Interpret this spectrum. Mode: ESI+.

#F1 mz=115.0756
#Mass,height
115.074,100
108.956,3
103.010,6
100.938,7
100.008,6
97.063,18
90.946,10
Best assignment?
C6H11O2+; most likely C6H10O2 as [M+H]+. No structure assigned. tR 89 s.

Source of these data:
Organism: Citrus medica
Acquired on: maXis 4G
Preparation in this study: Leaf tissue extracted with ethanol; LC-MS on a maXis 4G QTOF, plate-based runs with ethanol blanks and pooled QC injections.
Extract: ethanol
Material: leaf
Strain: Citron
Title: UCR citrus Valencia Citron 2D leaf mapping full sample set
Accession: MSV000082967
